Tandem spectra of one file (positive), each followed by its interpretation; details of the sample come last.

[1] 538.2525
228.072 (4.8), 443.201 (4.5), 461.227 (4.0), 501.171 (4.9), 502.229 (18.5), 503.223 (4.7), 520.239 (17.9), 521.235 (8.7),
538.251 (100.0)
Best ion formula, uncertain: C30H34F2N3O4+. A better scan would help confirm this. (p = 0.64). tR 5.4 min.
Peak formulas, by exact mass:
- 538.251 precursor
- 520.239 C30H32F2N3O3+ loss of H2O
- 502.229 C30H30F2N3O2+ loss of 2 H2O
Candidates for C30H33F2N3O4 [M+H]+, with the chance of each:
- CC(C)(O)c1ccc(CN2CCC(c3ccc4ncc(C5CCC(=O)NC5=O)cc4c3F)C(C)(O)C2)cc1F (12%)
- Cc1cccc(C(F)F)c1Oc1ccc(C(C)(C)O)cc1-c1cn(C)c(=O)c2[nH]c(C(=O)NC(C)(C)C)cc12 (3%)
- something else (85%)

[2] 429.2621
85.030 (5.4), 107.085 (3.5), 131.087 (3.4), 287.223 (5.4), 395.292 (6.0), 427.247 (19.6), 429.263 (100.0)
Ion formula C24H38NaO5+; adduct and structure open. A better scan would help confirm this. tR 5.4 min.

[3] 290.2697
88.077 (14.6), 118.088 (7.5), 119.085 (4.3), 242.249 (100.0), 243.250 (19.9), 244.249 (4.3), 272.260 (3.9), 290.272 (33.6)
Best ion formula, uncertain: C16H36NO3+. (p = 0.50). tR 5.6 min.
Peak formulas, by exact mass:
- 290.272 precursor
- 242.249 C15H32NO+ loss of CH4O2
- 119.085 C9H11+
- 88.077 C4H10NO+
Candidates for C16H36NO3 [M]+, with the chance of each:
- dodecyl-hydroxy-bis(2-hydroxyethyl)azanium, CCCCCCCCCCCC[N+](O)(CCO)CCO (43%)
- something else (57%)

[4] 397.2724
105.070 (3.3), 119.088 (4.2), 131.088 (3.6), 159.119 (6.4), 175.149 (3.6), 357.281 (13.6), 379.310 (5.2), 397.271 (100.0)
Ion C24H38NaO3+, likely [M+Na]+ of C24H38O3; structure open. (p = 0.70). tR 5.6 min.
Peak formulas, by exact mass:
- 397.271 precursor
- 357.281 C24H37O2+ loss of HNaO
- 175.149 C13H19+
- 105.070 C8H9+

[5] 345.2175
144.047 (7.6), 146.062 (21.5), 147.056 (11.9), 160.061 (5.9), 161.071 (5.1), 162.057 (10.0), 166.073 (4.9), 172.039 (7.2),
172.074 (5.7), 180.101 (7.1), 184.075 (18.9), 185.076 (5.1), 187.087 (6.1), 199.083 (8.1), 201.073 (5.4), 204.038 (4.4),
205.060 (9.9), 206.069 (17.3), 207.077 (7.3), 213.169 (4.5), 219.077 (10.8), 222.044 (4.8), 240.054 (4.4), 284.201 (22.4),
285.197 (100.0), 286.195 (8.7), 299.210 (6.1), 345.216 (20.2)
Ion C20H29N2O3+, likely [M+H]+ of C20H28N2O3; structure open. (p = 0.83). tR 5.7 min.
Peak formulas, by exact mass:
- 345.216 precursor
- 285.197 C18H25N2O+ loss of C2H4O2
- 284.201 C19H26NO+ loss of CH3NO2
- 219.077 C11H11N2O3+
- 207.077 C10H11N2O3+
- 206.069 C10H10N2O3+•
- 205.060 C10H9N2O3+
- 187.087 C11H11N2O+
- 172.039 C10H6NO2+
- 162.057 C9H8NO2+
- 161.071 C9H9N2O+
- 147.056 C8H7N2O+

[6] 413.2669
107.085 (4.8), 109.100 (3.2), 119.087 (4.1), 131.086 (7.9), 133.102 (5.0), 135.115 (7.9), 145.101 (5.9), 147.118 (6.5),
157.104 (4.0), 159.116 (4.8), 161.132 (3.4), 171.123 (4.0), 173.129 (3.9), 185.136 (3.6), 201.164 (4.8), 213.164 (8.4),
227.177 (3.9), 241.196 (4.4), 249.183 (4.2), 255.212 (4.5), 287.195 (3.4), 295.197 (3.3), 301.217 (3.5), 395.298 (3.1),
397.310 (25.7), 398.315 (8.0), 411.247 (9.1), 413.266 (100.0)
Ion C24H38NaO4+, likely [M+Na]+ of C24H38O4; structure open. Class: Steroids and steroid derivatives. (p = 0.71). tR 5.7 min.
Peak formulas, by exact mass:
- 413.266 precursor
- 301.217 C20H29O2+
- 255.212 C19H27+
- 249.183 C14H26NaO2+
- 241.196 C18H25+
- 213.164 C16H21+
- 201.164 C15H21+
- 161.132 C12H17+
- 159.116 C12H15+
- 147.118 C11H15+
- 133.102 C10H13+
- 131.086 C10H11+
- 119.087 C9H11+
- 107.085 C8H11+
Candidates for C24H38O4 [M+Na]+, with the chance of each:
- Apocholic acid, CC(CCC(=O)O)C1CCC2=C3CCC4CC(O)CCC4(C)C3CC(O)C21C (29%)
- 7alpha,12alpha-Dihydroxy-5beta-chol-2-en-24-oic Acid, CC(CCC(=O)O)C1CCC2C3C(O)CC4CC=CCC4(C)C3CC(O)C12C (5%)
- something else (66%)

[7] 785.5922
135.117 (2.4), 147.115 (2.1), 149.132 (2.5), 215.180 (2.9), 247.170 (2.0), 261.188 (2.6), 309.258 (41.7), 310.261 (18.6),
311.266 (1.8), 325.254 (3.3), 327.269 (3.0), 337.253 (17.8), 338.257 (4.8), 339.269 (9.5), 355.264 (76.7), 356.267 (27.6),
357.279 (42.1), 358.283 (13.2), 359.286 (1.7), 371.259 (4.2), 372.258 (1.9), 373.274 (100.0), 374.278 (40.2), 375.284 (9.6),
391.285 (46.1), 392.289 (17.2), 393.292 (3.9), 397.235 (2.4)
Best ion formula, uncertain: C48H81O8+. (p = 0.58). tR 5.9 min.
Peak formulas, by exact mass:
- 391.285 C24H39O4+
- 373.274 C24H37O3+
- 371.259 C24H35O3+
- 357.279 C24H37O2+
- 355.264 C24H35O2+
- 339.269 C24H35O+
- 337.253 C24H33O+
- 309.258 C23H33+

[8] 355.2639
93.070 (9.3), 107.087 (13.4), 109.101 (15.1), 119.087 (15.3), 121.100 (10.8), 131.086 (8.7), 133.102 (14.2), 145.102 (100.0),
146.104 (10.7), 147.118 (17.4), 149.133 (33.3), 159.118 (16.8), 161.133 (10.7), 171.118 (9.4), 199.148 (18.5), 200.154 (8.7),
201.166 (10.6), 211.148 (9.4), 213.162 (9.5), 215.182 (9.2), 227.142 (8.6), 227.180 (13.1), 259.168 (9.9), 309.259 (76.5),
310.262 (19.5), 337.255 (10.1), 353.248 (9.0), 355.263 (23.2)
Likely 12-Ketolithocholic acid, CC(CCC(=O)O)C1CCC2C3CCC4CC(O)CCC4(C)C3CC(=O)C12C (C24H38O4, [M+H-2H2O]+). (p = 0.70). tR 6.0 min.
Peak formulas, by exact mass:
- 355.263 precursor
- 337.255 C24H33O+ loss of H2O
- 309.259 C23H33+ loss of CH2O2
- 227.180 C17H23+
- 227.142 C16H19O+
- 215.182 C16H23+
- 211.148 C16H19+
- 201.166 C15H21+
- 199.148 C15H19+
- 171.118 C13H15+
- 161.133 C12H17+
- 159.118 C12H15+
- 149.133 C11H17+
- 147.118 C11H15+
- 145.102 C11H13+
- 133.102 C10H13+
- 131.086 C10H11+
- 119.087 C9H11+
- 109.101 C8H13+
- 93.070 C7H9+
Candidates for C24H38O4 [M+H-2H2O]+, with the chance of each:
- 12-Ketolithocholic acid, CC(CCC(=O)O)C1CCC2C3CCC4CC(O)CCC4(C)C3CC(=O)C12C (70%)
- something else (30%)

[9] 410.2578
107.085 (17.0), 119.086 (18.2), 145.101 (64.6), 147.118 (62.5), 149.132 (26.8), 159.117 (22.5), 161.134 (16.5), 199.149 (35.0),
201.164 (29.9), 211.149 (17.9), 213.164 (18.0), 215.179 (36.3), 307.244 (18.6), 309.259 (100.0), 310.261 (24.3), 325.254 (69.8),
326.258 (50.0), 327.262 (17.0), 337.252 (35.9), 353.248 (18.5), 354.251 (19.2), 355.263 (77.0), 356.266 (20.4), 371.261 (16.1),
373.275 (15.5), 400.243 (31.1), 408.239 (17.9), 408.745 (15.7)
Fragments with one fitting formula: 161.134 C12H17+, 159.117 C12H15+, 149.132 C11H17+, 147.118 C11H15+, 145.101 C11H13+, 119.086 C9H11+. tR 6.0 min.

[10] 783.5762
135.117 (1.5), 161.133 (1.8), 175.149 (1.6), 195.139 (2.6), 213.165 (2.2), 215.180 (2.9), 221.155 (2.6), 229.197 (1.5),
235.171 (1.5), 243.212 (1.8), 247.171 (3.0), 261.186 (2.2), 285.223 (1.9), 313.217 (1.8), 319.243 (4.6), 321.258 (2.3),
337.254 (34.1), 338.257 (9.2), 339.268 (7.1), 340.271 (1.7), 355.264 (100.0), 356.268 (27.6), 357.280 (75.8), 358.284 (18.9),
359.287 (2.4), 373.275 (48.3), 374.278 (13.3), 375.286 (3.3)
Tentatively CC(CCC(=O)O)C1CCC2C3C(O)CC4CC(OC(=O)CCC(C)C5CCC6C7C(O)CC8CC(O)CCC8(C)C7CC(O)C56C)CCC4(C)C3CCC12C or a related isomer (C48H78O8, [M+H]+). (p = 0.52). tR 6.3 min.
Peak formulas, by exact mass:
- 373.275 C24H37O3+
- 357.280 C24H37O2+
- 355.264 C24H35O2+
- 339.268 C24H35O+
- 337.254 C24H33O+
- 319.243 C24H31+
Candidates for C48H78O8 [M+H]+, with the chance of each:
- CC(CCC(=O)O)C1CCC2C3C(O)CC4CC(OC(=O)CCC(C)C5CCC6C7C(O)CC8CC(O)CCC8(C)C7CC(O)C56C)CCC4(C)C3CCC12C (38%)
- CC(CCC(=O)OC1CCC2(C)C(C1)CC(O)C1C2CC(O)C2(C)C(C(C)CCC(=O)O)CCC12)C1CCC2C3CCC4CC(O)CCC4(C)C3CC(O)C12C (10%)
- CC(CCC(=O)OC1CCC2(C)C(C1)CC(O)C1C2CC(O)C2(C)C(C(C)CCC(=O)O)CCC12)C1CCC2C3C(O)CC4CC(O)CCC4(C)C3CCC12C (7%)
- something else (45%)

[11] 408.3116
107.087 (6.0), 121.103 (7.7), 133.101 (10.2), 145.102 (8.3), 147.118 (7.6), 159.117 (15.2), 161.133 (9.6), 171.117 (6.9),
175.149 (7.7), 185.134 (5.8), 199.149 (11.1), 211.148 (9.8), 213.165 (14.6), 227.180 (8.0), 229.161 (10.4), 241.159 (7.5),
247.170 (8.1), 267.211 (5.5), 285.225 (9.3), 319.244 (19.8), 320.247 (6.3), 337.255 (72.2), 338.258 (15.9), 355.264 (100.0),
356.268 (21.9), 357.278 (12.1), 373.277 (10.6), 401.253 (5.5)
Tentatively 7alpha-hydroxy-3-oxo-5beta-cholan-24-oate, CC(CCC(=O)O)C1CCC2C3C(O)CC4CC(=O)CCC4(C)C3CCC12C or a related isomer (C24H38O4, [M+NH4]+). (p = 0.67). tR 6.3 min.
Peak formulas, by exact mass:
- 373.277 C24H37O3+ loss of H2O + NH3
- 355.264 C24H35O2+ loss of 2 H2O + NH3
- 337.255 C24H33O+ loss of H9NO3
- 319.244 C24H31+ loss of H11NO4
- 247.170 C16H23O2+
- 213.165 C16H21+
- 211.148 C16H19+
- 199.149 C15H19+
- 185.134 C14H17+
- 175.149 C13H19+
- 171.117 C13H15+
- 161.133 C12H17+
- 159.117 C12H15+
- 147.118 C11H15+
- 145.102 C11H13+
- 133.101 C10H13+
Candidates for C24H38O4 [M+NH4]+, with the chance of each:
- 7alpha-hydroxy-3-oxo-5beta-cholan-24-oate, CC(CCC(=O)O)C1CCC2C3C(O)CC4CC(=O)CCC4(C)C3CCC12C (40%)
- 12alpha-hydroxy-3-oxo-5beta-cholan-24-oate, CC(CCC(=O)O)C1CCC2C3CCC4CC(=O)CCC4(C)C3CC(O)C12C (24%)
- 3beta-Hydroxy-11-oxo-5beta-cholan-24-oic Acid, CC(CCC(=O)O)C1CCC2C3CCC4CC(O)CCC4(C)C3C(=O)CC12C (6%)
- CC(CCC(=O)O)C1CCC2C3CC(=O)C4CC(O)CCC4(C)C3CCC12C (5%)
- something else (25%)

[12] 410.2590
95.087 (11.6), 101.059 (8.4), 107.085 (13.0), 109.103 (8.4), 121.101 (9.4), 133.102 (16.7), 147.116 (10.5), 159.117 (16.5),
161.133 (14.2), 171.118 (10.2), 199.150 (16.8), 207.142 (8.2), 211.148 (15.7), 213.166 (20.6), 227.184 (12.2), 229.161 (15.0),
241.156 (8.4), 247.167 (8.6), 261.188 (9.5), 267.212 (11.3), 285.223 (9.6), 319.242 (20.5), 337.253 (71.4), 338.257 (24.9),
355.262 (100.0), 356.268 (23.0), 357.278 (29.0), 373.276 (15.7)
Fragments with one fitting formula: 171.118 C13H15+, 161.133 C12H17+, 159.117 C12H15+, 133.102 C10H13+, 121.101 C9H13+, 95.087 C7H11+. tR 6.4 min.

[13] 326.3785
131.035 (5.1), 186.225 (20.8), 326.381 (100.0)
Ion formula C22H48N+; adduct and structure open. A better scan would help confirm this. tR 7.5 min.

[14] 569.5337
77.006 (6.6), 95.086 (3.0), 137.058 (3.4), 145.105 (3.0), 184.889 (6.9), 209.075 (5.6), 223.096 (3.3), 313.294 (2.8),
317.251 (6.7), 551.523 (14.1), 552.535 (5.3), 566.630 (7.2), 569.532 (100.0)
Reads as inorganic or metal-containing ion. (p = 0.80). tR 8.6 min.

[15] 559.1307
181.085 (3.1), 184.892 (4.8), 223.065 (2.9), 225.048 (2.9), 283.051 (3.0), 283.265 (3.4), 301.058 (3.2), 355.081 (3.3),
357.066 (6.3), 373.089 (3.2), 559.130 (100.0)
Best ion formula, uncertain: C25H27N4O7S2+. A better scan would help confirm this. (p = 0.57). tR 8.6 min.
Peak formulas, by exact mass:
- 559.130 precursor
- 357.066 C16H13N4O4S+
- 181.085 C8H11N3O2+•
Candidates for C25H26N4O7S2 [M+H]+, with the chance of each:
- COc1cccc(C=NNC(=O)C2CN(S(=O)(=O)c3ccccc3)CCN2S(=O)(=O)c2ccccc2)c1O (19%)
- COc1cc(C=NNC(=O)C2CN(S(=O)(=O)c3ccccc3)CCN2S(=O)(=O)c2ccccc2)ccc1O (5%)
- something else (76%)

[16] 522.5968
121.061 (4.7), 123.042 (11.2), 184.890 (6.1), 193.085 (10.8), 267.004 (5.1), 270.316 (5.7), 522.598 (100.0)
Best ion formula, uncertain: C36H76N+. A better scan would help confirm this. tR 9.1 min.

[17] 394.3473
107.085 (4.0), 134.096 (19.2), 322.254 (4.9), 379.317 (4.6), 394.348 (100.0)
Tentatively DODPA, CC(C)(C)CC(C)(C)c1ccc(Nc2ccc(C(C)(C)CC(C)(C)C)cc2)cc1 (C28H43N, [M+H]+). Class: Benzene and substituted derivatives. (p = 0.56). tR 10.1 min.
Peak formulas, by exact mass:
- 394.348 precursor
- 322.254 C23H32N+ loss of C5H12
- 134.096 C9H12N+
Candidates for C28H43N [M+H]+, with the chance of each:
- DODPA, CC(C)(C)CC(C)(C)c1ccc(Nc2ccc(C(C)(C)CC(C)(C)C)cc2)cc1 (56%)
- CCCCCC(C)(C)c1ccc(Nc2ccc(C(C)(C)CCCCC)cc2)cc1 (5%)
- CCCC(C)C(C)(C)c1ccc(Nc2ccc(C(C)(C)C(C)CCC)cc2)cc1 (3%)
- something else (36%)

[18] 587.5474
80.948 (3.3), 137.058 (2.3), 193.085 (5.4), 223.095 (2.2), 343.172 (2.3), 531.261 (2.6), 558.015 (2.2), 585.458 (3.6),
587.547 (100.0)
Ion formula C36H72N2NaO2+; adduct and structure open. Another ion of the same compound would help confirm this. tR 10.1 min.

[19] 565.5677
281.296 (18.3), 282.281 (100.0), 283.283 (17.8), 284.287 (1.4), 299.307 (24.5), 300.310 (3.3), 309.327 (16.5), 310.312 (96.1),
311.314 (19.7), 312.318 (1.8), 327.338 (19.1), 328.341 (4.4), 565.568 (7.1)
Likely N-[2-(hexadecanoylamino)ethyl]octadecanamide, CCCCCCCCCCCCCCCCCC(=O)NCCNC(=O)CCCCCCCCCCCCCCC or a close isomer (C36H72N2O2, [M+H]+). Class: Fatty Acyls. (p = 0.73). tR 10.2 min.
Peak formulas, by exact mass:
- 565.568 precursor
- 327.338 C20H43N2O+
- 310.312 C20H40NO+
- 309.327 C20H41N2+
- 299.307 C18H39N2O+
- 282.281 C18H36NO+
- 281.296 C18H37N2+
Candidates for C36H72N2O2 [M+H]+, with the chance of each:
- N-[2-(hexadecanoylamino)ethyl]octadecanamide, CCCCCCCCCCCCCCCCCC(=O)NCCNC(=O)CCCCCCCCCCCCCCC (73%)
- something else (27%)

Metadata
Organism or sample type: Acinonyx jubatus
Instrument: maXis
Treatment: diet change to new meat diet
Health: healthy
Time: Pre-transition
Material: feces
Method: C18 positive ESI maXis
Title: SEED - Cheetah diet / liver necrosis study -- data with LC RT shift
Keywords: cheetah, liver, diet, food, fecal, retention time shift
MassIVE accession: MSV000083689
